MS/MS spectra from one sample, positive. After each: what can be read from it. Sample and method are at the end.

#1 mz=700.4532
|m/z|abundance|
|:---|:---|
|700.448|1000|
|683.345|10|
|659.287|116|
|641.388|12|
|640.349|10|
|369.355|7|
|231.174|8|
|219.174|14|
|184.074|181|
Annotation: Ion formula probably C35H68NNaO9P+. Another ion of the same compound would help confirm this. (p = 0.58). tR 175 s.

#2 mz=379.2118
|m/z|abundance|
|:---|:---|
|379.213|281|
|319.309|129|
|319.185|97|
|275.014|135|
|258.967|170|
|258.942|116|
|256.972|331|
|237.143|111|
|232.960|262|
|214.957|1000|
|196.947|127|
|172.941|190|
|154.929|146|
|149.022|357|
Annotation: Ion formula probably C21H31O6+. A better scan would help confirm this. Much of the strong signal is not assigned to this ion. tR 180 s.

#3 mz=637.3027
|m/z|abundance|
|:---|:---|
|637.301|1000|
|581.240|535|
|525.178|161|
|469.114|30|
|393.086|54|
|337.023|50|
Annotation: Ion formula probably C33H51O8P2+. Another ion of the same compound would help confirm this. (p = 0.76). tR 166 s.

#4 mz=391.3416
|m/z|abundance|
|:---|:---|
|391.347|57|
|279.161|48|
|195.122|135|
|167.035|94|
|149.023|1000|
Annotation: Ion formula probably C22H47O5+. Another ion of the same compound would help confirm this. tR 160 s.

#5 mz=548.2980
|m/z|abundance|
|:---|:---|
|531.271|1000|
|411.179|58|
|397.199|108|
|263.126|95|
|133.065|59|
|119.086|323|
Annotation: C33H42NO6+; most likely C33H38O6 as [M+NH4]+. No structure assigned. (p = 0.90). tR 186 s.

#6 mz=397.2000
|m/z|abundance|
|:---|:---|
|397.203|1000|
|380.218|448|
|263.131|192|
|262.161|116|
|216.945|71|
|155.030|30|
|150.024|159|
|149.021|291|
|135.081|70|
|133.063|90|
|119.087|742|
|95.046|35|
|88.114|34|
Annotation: Ion formula probably C24H29O5+. This spectrum alone may not be enough to confirm it. tR 183 s.

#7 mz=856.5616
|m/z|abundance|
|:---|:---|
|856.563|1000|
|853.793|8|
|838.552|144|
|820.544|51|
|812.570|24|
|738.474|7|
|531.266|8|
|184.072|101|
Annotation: Mass differences fit H2O to 838.552, 2 H2O to 820.544. tR 180 s.

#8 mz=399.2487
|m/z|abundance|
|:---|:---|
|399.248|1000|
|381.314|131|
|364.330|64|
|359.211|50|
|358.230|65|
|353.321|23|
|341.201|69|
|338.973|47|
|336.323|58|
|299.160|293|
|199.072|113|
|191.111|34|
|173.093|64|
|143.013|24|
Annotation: [M+H]+ of C18H39O7P; a weak lead is Tri(butoxyethyl)phosphate, CCCCOCCOP(=O)(OCCOCCCC)OCCOCCCC or something close to it. tR 189 s.

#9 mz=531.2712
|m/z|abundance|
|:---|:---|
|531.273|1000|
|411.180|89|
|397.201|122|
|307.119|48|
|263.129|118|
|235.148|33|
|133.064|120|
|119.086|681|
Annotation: Ion formula probably C33H39O6+. Another ion of the same compound would help confirm this. (p = 0.87). tR 184 s.

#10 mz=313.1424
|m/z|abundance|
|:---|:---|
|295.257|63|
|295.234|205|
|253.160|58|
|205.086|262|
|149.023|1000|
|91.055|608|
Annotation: [M+H]+ of C19H20O4; probably Benzyl butyl phthalate, CCCCOC(=O)c1ccccc1C(=O)OCc1ccccc1 or a near isomer. (p = 0.80). tR 180 s.
Structure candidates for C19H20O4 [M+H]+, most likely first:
  Benzyl butyl phthalate, CCCCOC(=O)c1ccccc1C(=O)OCc1ccccc1 (44%)
  something else (56%)

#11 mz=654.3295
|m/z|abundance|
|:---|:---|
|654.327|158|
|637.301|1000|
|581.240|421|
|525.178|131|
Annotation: Tentatively CC(C)(C)c1ccc(OP2(=O)OCC3(CO2)COP(=O)(Oc2ccc(C(C)(C)C)cc2C(C)(C)C)OC3)c(C(C)(C)C)c1 (C33H50O8P2, [M+NH4]+). (p = 0.63). tR 166 s.
Structure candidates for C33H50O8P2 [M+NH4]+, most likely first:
  CC(C)(C)c1ccc(OP2(=O)OCC3(CO2)COP(=O)(Oc2ccc(C(C)(C)C)cc2C(C)(C)C)OC3)c(C(C)(C)C)c1 (63%)
  something else (37%)

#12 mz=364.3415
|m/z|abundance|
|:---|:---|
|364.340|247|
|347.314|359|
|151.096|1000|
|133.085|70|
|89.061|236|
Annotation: [M+NH4]+ of C20H42O4; probably 2-[2-(2-tetradecoxyethoxy)ethoxy]ethanol, CCCCCCCCCCCCCCOCCOCCOCCO or a near isomer. Likely class: Organooxygen compounds. (p = 0.72). tR 168 s.
Structure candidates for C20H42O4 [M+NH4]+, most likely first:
  2-[2-(2-tetradecoxyethoxy)ethoxy]ethanol, CCCCCCCCCCCCCCOCCOCCOCCO (72%)
  something else (28%)

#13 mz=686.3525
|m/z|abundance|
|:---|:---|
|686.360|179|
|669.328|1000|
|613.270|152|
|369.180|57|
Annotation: Tentative formulas, best first: C43H48N3O5+ (score 0.12, explains 95%); C39H52F3NO4P+ (score 0.09, explains 100%); C40H49FN3O6+ (score 0.09, explains 100%). Mass differences fit NH3 to 669.328. tR 169 s.

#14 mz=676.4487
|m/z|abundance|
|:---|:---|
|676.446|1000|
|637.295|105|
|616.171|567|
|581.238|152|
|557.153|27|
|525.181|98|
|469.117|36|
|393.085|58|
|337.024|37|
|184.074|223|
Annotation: Ion formula probably C35H67NO9P+. A better scan would help confirm this. tR 156 s.

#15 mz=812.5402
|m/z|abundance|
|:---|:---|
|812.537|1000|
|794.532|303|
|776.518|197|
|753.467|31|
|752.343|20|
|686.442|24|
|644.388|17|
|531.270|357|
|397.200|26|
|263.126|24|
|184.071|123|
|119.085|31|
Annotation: A weak lead: PC 36:5;O2, C44H78NO10P, [M+H]+. A better scan would help confirm this. (p = 0.67). tR 169 s.

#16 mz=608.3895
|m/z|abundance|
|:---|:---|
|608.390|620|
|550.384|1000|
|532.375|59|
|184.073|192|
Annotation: A weak lead: PC 22:1;O, C30H58NO9P, [M+H]+. (p = 0.60). tR 151 s.

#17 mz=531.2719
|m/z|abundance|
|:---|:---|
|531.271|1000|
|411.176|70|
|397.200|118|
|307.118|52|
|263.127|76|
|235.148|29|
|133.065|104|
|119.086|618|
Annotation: Ion formula probably C33H39O6+. Another ion of the same compound would help confirm this. (p = 0.71). tR 158 s.

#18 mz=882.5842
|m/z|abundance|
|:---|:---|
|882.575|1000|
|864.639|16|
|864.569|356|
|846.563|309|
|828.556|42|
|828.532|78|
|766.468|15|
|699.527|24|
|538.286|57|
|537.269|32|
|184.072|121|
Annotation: Mass differences fit 2 H2O to 846.563, 3 H2O to 828.556. tR 182 s.

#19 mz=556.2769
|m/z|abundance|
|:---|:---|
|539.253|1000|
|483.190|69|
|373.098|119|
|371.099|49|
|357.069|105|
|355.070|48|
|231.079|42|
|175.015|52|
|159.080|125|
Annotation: Tentative formulas, best first: C31H37F3N3O3+ (score 0.13, explains 83%). Mass differences fit NH3 to 539.253. tR 181 s.

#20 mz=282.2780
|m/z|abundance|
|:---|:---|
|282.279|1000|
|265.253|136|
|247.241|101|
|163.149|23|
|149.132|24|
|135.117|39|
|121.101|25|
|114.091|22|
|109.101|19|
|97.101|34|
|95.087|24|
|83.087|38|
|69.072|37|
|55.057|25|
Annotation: A weak lead: FA 18:1 amide, C18H35NO, [M+H]+. (p = 0.56). tR 165 s.

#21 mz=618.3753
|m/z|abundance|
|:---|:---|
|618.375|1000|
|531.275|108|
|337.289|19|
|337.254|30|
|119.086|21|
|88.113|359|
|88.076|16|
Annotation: Small ions: 119.086 C9H11+, 88.113 C5H14N+. tR 172 s.

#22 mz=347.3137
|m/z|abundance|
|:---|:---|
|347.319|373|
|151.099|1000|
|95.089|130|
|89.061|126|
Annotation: Ion formula probably C20H43O4+. tR 165 s.

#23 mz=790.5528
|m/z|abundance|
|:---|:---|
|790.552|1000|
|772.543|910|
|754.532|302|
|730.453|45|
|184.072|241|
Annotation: Mass differences fit H2O to 772.543, 2 H2O to 754.532. tR 181 s.

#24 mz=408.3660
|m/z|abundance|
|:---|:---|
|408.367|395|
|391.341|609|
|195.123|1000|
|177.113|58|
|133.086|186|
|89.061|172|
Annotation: [M+NH4]+ of C22H46O5; a weak lead is 2-[2-[2-(2-tetradecoxyethoxy)ethoxy]ethoxy]ethanol, CCCCCCCCCCCCCCOCCOCCOCCOCCO or something close to it. Likely class: Organooxygen compounds. (p = 0.51). tR 157 s.
Structure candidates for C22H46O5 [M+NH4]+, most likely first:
  2-[2-[2-(2-tetradecoxyethoxy)ethoxy]ethoxy]ethanol, CCCCCCCCCCCCCCOCCOCCOCCOCCO (51%)
  something else (49%)

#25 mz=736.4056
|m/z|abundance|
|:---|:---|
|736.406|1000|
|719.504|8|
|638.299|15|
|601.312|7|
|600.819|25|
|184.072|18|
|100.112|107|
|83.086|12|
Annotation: Small ions: 100.112 C6H14N+, 83.086 C6H11+. tR 159 s.

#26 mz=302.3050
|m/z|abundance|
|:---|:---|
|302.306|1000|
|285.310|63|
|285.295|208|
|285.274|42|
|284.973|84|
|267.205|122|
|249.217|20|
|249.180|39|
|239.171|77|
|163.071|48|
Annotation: Ion formula probably C18H40NO2+. tR 190 s.

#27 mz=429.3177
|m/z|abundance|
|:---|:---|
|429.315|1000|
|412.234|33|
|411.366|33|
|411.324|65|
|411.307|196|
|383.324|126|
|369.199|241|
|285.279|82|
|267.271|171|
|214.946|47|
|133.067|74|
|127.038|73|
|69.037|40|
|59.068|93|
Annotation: Mass differences fit H2O to 411.307. tR 180 s.

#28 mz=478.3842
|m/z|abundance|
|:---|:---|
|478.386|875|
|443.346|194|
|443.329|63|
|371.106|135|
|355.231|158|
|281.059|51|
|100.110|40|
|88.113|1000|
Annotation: Ion formula probably C29H52NO4+. A better scan would help confirm this. (p = 0.89). tR 175 s.

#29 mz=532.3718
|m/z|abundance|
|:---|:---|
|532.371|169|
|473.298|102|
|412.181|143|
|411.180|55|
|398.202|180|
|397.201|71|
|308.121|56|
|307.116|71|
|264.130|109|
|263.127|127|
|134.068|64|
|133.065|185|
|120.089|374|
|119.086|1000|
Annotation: Mass differences fit C3H9N to 473.298. Small ions: 119.086 C9H11+. tR 168 s.

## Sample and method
Organism: Rattus norvegicus
Method: reversed phase LC-QTOF
Material: plasma
Time: 52 weeks of diet
Treatment: caloric restriction 40%
Genotype: low capacity runner
Feeding state: Fast
Dataset: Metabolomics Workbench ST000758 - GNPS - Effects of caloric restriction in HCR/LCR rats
